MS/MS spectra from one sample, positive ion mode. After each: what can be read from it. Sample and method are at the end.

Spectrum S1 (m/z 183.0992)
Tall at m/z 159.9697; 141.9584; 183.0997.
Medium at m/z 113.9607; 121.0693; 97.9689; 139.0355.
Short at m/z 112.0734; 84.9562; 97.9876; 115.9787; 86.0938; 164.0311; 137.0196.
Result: Reads as inorganic or metal-containing ion. Elutes at 49 s.

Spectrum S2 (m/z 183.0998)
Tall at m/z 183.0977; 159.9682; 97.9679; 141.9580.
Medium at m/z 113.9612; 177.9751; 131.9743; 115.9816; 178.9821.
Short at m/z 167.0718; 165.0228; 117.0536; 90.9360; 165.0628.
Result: Reads as inorganic or metal-containing ion. Elutes at 50 s.

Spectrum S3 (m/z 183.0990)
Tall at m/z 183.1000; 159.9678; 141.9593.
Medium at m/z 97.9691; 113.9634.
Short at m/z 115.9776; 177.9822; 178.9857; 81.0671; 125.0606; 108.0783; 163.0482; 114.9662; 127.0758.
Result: Reads as inorganic or metal-containing ion. Elutes at 51 s.

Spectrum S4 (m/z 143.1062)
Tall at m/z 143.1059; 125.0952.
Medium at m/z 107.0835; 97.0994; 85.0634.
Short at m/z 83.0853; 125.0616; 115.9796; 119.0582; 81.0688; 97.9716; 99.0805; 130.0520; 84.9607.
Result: Likely formula C8H14O2 ([M+H]+, ion C8H15O2+). A better scan would help confirm this. Elutes at 55 s.
Fragment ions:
- 143.1059 precursor
- 125.0952 C8H13O+ (loss of H2O)
- 99.0805 C6H11O+ (loss of C2H4O)
- 83.0853 C6H11+ (loss of C2H4O2)
- 81.0688 C6H9+ (loss of C2H6O2)

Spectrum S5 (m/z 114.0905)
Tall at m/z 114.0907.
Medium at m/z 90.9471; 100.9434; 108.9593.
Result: Composition C6H12NO+; not identified further. A better scan would help confirm this. Elutes at 57 s.

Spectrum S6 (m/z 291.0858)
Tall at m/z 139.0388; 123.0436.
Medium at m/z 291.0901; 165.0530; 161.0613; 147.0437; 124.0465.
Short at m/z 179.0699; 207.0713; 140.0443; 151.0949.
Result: Tentatively epicatechin, Oc1cc(O)c2c(c1)OC(c1ccc(O)c(O)c1)C(O)C2 or a related isomer (C15H14O6, [M+H]+). A better scan would help confirm this. Elutes at 103 s.
Fragment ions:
- 179.0699 C10H11O3+
- 147.0437 C9H7O2+
- 139.0388 C7H7O3+
- 123.0436 C7H7O2+
Structure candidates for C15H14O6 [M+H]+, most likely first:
- epicatechin, Oc1cc(O)c2c(c1)OC(c1ccc(O)c(O)c1)C(O)C2 0.32
- Robinetinidol, Oc1ccc2c(c1)OC(c1cc(O)c(O)c(O)c1)C(O)C2 0.06
- 3`,4,4`,5,7-Pentahydroxyflavan, Oc1cc(O)c2c(c1)OC(c1ccc(O)c(O)c1)CC2O 0.06
- 2-(2,3-dihydroxyphenyl)-3,4-dihydro-2H-chromene-3,5,7-triol, Oc1cc(O)c2c(c1)OC(c1cccc(O)c1O)C(O)C2 0.05
- other 0.51

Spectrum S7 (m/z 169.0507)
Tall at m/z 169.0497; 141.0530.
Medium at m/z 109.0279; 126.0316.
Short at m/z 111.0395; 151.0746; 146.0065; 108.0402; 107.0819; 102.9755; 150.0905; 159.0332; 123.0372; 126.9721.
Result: Best ion formula, uncertain: C8H9O4+. A better scan would help confirm this. Elutes at 107 s.

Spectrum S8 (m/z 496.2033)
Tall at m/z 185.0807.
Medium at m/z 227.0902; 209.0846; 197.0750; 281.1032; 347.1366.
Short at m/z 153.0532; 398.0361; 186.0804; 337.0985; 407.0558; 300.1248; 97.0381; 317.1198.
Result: Tentatively Kelampayoside A, COc1cc(OC2OC(COC3OCC(O)(CO)C3O)C(O)C(O)C2O)cc(OC)c1OC or a related isomer (C20H30O13, [M+NH4]+). Elutes at 118 s.
Fragment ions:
- 337.0985 C9H21O13+
- 227.0902 C11H15O5+
- 185.0807 C9H13O4+
- 153.0532 C8H9O3+
Structure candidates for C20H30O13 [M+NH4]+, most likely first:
- COc1cc(OC2OC(COC3OCC(O)C(O)C3O)C(O)C(O)C2O)cc(OC)c1OC 0.14
- Kelampayoside A, COc1cc(OC2OC(COC3OCC(O)(CO)C3O)C(O)C(O)C2O)cc(OC)c1OC 0.05
- COc1cc(OC2OC(COC3OC(CO)C(O)C3O)C(O)C(O)C2O)cc(OC)c1OC 0.03
- other 0.78

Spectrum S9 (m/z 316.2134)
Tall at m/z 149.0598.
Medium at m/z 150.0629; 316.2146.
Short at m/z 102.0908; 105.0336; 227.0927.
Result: Best ion formula, uncertain: C16H30NO5+. A better scan would help confirm this. Elutes at 119 s.
Fragment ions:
- 316.2146 precursor
- 149.0598 C9H9O2+
- 105.0336 C7H5O+
- 102.0908 C5H12NO+

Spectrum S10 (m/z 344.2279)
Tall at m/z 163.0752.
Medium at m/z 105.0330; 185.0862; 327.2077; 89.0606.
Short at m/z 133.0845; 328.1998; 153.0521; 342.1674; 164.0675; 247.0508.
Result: [M+NH4]+ of C14H30O8; best candidate, uncertain: heptaethylene glycol, OCCOCCOCCOCCOCCOCCOCCO. A better scan would help confirm this. Elutes at 122 s.
Fragment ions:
- 163.0752 C10H11O2+
- 105.0330 C7H5O+
Structure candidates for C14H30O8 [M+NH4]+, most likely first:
- heptaethylene glycol, OCCOCCOCCOCCOCCOCCOCCO 0.52
- other 0.48

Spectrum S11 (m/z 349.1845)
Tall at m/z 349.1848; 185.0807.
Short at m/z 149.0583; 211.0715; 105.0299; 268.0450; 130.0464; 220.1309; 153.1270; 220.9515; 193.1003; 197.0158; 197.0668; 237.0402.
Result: Likely heptaethylene glycol, OCCOCCOCCOCCOCCOCCOCCO or a close isomer (C14H30O8, [M+Na]+). Another ion of the same compound would help confirm this. Elutes at 122 s.
Fragment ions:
- 349.1848 precursor
- 185.0807 C9H13O4+
- 153.1270 C10H17O+

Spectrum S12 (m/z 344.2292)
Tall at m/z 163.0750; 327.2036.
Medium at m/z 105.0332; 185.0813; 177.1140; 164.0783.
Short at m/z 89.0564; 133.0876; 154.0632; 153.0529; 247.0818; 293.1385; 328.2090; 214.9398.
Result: [M+NH4]+ of C14H30O8; best candidate, uncertain: heptaethylene glycol, OCCOCCOCCOCCOCCOCCOCCO. A better scan would help confirm this. Elutes at 123 s.
Fragment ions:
- 185.0813 C9H13O4+
- 177.1140 C11H15NO+•
- 163.0750 C10H11O2+
- 105.0332 C7H5O+
Structure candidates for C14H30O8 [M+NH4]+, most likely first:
- heptaethylene glycol, OCCOCCOCCOCCOCCOCCOCCO 0.52
- other 0.48

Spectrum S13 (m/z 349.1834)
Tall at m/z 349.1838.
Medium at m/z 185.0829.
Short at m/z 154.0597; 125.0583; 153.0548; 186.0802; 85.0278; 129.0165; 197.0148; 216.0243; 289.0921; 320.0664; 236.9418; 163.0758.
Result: Best ion formula, uncertain: C14H30NaO8+. Another ion of the same compound would help confirm this. Elutes at 124 s.

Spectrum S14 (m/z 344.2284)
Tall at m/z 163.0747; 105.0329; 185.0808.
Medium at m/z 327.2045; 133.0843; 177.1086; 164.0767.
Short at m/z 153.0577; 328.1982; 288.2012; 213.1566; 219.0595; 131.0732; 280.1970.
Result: [M+NH4]+ of C14H30O8; best candidate, uncertain: heptaethylene glycol, OCCOCCOCCOCCOCCOCCOCCO. A better scan would help confirm this. Elutes at 124 s.
Fragment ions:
- 185.0808 C9H13O4+
- 163.0747 C10H11O2+
- 105.0329 C7H5O+
Structure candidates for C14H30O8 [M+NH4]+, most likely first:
- heptaethylene glycol, OCCOCCOCCOCCOCCOCCOCCO 0.52
- other 0.48

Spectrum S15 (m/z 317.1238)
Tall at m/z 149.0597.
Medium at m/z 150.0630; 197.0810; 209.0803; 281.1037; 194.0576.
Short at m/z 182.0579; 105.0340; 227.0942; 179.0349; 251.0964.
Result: Best ion formula, uncertain: C14H21O8+. May be an in-source fragment. Elutes at 125 s.
Fragment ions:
- 209.0803 C11H13O4+
- 197.0810 C10H13O4+
- 149.0597 C9H9O2+
- 105.0340 C7H5O+

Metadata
Source: Homo sapiens
Acquired on: maXis
Study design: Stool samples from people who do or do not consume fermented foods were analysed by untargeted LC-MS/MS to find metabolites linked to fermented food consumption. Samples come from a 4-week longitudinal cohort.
This injection: material: feces
Title: Danone fermentation study
